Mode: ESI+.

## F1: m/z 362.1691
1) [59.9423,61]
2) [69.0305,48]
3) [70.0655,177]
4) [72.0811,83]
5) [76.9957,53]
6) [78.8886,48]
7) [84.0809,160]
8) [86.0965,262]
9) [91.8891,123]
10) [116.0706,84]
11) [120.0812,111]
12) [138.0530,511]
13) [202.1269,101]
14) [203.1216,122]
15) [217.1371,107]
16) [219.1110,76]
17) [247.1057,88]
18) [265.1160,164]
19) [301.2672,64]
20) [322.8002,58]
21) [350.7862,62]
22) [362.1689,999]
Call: Tentative composition C16H25N3NaO5+. (p = 0.65). RT 2.6 min.
Peak formulas, by exact mass: m/z 362.1689 precursor | m/z 265.1160 C11H18N2NaO4+ loss of C5H7NO | m/z 247.1057 C11H16N2NaO3+ | m/z 219.1110 C10H16N2NaO2+ | m/z 138.0530 C5H9NNaO2+ | m/z 120.0812 C8H10N+ | m/z 116.0706 C5H10NO2+ | m/z 86.0965 C5H12N+ | m/z 84.0809 C5H10N+ | m/z 72.0811 C4H10N+ | m/z 70.0655 C4H8N+ | m/z 69.0305 C2H6NaO+
Possible structures for C16H25N3O5 [M+Na]+ (probability): CCC(C)C(NC(=O)C1CCC(=O)N1)C(=O)N1CCCC1C(=O)O 9% | CC(C)CC(NC(=O)C1CCC(=O)N1)C(=O)N1CCCC1C(=O)O 5% | C=CC(=O)NCC(=O)NC(C(=O)N1CCCC1C(=O)O)C(C)CC (in silico) 3% | not listed 83%

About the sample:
Sample origin: Mus musculus
Instrument: Q Exactive
Study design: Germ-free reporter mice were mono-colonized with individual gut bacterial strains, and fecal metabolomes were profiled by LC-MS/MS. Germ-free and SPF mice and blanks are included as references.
This injection: material: feces; treatment: mono-colonized with Prevotella stercorea
Data set: Mono-Colonized GF Reporter Mice
